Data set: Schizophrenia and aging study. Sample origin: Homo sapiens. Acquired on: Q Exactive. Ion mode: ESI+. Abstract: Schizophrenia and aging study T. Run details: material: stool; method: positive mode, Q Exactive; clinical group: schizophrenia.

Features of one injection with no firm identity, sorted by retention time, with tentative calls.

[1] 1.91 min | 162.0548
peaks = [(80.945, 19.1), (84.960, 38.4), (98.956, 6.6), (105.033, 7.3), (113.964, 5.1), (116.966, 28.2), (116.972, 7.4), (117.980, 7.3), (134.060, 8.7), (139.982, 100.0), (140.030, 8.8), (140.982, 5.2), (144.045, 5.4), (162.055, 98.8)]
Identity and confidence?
Likely magnesium adduct ion: MgC3H12N3OS+.

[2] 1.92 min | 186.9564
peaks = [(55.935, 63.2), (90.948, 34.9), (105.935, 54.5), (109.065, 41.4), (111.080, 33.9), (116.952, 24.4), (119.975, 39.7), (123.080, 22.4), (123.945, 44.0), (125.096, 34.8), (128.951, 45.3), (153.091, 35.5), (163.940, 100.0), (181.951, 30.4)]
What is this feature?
Likely inorganic or metal-containing ion.

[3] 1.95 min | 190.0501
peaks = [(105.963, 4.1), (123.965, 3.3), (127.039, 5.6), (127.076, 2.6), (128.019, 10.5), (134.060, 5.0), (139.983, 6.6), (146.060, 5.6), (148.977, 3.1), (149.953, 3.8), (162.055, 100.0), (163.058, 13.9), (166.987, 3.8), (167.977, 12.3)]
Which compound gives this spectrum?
[M+H]+ of C10H7NO3, probably Kynurenic acid, O=C(O)c1cc(=O)c2ccccc2[nH]1. Likely class: Quinolines and derivatives. This scan alone may not settle the call.
Chance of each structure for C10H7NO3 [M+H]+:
Kynurenic acid, O=C(O)c1cc(=O)c2ccccc2[nH]1 72%
something else 28%
Annotated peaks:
134.060 C8H8NO+
146.060 C9H8NO+
162.055 C9H8NO2+

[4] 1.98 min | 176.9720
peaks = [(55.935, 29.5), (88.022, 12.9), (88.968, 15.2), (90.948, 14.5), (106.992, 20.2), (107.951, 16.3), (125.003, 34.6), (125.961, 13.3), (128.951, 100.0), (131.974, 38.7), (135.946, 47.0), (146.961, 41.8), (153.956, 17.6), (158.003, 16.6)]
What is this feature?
Likely inorganic or metal-containing ion.

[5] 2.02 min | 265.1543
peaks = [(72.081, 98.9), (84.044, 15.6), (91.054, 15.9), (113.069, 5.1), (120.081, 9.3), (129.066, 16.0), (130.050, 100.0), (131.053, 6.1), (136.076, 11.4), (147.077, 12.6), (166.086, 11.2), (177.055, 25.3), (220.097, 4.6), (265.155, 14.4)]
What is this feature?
Likely Valylphenylalanine, CC(C)C(N)C(=O)NC(Cc1ccccc1)C(=O)O or a close isomer (C14H20N2O3, [M+H]+). Likely class: Carboxylic acids and derivatives.
Chance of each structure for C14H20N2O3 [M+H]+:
Valylphenylalanine, CC(C)C(N)C(=O)NC(Cc1ccccc1)C(=O)O 70%
something else 30%
Annotated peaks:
72.081 C4H10N+
84.044 C4H6NO+
91.054 C7H7+
120.081 C8H10N+
129.066 C5H9N2O2+
130.050 C5H8NO3+
136.076 C8H10NO+
147.077 C5H11N2O3+
166.086 C9H12NO2+
177.055 C10H9O3+
220.097 C12H14NO3+
265.155 precursor

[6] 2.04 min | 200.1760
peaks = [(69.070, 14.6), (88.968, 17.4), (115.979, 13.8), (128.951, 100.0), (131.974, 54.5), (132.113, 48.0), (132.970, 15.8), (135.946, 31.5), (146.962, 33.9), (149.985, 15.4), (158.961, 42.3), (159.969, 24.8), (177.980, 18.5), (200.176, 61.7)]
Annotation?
Best ion formula, uncertain: C10H22N3O+. This spectrum alone may not be enough to confirm it. Much of the strong signal is not assigned to this ion.

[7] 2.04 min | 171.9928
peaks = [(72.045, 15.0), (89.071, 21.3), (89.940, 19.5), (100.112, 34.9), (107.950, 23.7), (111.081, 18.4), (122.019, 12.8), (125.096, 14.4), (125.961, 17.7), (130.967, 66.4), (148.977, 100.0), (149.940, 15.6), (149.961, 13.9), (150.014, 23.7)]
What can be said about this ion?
Likely inorganic or metal-containing ion.

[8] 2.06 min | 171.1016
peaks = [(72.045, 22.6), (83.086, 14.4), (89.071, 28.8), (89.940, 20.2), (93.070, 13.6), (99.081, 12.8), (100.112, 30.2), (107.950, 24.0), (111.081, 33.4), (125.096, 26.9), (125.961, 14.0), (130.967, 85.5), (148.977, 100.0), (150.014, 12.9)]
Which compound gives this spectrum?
C9H15O3+; most likely C9H14O3 as [M+H]+. No structure assigned. Much of the strong signal is not assigned to this ion.

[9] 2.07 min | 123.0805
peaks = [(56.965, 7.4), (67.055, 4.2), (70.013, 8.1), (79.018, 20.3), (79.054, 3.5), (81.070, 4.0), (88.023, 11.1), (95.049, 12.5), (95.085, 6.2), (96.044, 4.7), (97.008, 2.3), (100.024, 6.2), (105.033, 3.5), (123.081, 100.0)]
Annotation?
C8H11O+; most likely C8H10O as [M+H]+. No structure assigned.
Chance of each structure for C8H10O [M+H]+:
1-Phenylethanol, CC(O)c1ccccc1 12%
2-Phenylethanol, OCCc1ccccc1 5%
2-Methylbenzyl alcohol, Cc1ccccc1CO 5%
something else 78%
Annotated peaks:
67.055 C5H7+
79.018 C5H3O+
79.054 C6H7+
81.070 C6H9+
95.049 C6H7O+
95.085 C7H11+
123.081 precursor

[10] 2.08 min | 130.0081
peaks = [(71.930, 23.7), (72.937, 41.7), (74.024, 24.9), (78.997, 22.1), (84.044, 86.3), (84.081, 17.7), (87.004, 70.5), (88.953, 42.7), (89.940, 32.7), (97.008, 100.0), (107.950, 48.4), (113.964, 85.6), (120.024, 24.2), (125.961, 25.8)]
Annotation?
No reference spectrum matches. Formula: undetermined.

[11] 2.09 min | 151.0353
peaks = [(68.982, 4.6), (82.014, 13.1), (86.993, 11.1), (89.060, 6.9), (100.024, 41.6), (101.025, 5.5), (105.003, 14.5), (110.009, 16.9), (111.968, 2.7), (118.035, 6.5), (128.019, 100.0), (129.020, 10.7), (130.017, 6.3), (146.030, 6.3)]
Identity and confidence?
Likely magnesium adduct ion: MgC5H7N2O2+.

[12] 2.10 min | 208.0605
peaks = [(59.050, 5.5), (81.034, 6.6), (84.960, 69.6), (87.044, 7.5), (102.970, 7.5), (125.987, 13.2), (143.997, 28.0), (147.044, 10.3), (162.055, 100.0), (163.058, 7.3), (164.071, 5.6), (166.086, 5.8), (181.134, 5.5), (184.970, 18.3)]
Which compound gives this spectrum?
Likely calcium adduct ion: CaC4H14N3O4+.

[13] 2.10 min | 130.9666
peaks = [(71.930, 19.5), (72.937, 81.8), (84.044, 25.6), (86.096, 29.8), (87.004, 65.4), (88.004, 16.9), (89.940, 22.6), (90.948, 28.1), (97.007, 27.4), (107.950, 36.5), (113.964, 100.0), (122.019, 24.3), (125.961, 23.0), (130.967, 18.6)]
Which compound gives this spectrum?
Likely iron adduct ion: FeC2H5NO2+.

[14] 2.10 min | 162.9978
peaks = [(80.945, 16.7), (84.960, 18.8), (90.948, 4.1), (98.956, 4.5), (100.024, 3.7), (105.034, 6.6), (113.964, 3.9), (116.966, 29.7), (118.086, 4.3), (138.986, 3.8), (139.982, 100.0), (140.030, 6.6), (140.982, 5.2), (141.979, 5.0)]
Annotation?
Likely inorganic or metal-containing ion.

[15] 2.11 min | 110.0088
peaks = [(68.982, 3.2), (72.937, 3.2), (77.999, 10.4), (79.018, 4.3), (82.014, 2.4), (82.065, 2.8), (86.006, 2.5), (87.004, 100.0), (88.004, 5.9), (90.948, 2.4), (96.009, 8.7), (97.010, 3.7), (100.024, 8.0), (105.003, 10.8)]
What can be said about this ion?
Likely magnesium adduct ion: MgC3H4NO2+.
